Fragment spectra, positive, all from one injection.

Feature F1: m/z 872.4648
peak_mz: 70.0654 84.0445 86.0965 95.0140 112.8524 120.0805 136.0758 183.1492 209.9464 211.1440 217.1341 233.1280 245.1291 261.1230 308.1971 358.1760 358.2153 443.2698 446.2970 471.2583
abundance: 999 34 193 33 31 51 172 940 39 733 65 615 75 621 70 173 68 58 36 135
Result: Fragments with one fitting formula: 136.0758 C8H10NO+, 120.0805 C8H10N+, 86.0965 C5H12N+, 70.0654 C4H8N+. Commonly read as 136.0758 (tyrosine immonium), 86.0965 (leucine or isoleucine immonium), 70.0654 (proline immonium), though other structures fit. Eluted at 3.3 min.

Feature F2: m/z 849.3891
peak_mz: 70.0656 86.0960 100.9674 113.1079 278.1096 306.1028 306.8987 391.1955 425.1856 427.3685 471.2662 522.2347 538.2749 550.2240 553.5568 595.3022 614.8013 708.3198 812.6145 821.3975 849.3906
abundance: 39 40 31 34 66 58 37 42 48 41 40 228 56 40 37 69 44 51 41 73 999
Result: Neutral losses: CO to 821.3975. Fragments with one fitting formula: 113.1079 C6H13N2+, 86.0960 C5H12N+, 70.0656 C4H8N+. Commonly read as 86.0960 (leucine or isoleucine immonium), 70.0656 (proline immonium), though other structures fit. Eluted at 3.3 min.

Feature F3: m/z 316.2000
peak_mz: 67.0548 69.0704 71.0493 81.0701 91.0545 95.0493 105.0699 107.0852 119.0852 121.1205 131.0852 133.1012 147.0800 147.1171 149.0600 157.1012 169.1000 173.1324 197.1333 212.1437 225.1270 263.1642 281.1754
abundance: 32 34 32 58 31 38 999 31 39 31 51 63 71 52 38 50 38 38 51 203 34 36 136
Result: Fragments with one fitting formula: 147.1171 C11H15+, 133.1012 C10H13+, 131.0852 C10H11+, 105.0699 C8H9+, 81.0701 C6H9+. Eluted at 3.3 min.

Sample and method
Source given for the study: environmental samples
Acquired on: Q Exactive
Preparation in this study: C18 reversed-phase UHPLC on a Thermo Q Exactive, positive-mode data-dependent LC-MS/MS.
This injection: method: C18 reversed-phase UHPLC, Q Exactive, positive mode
Data set: EMP 500 Metabolomics
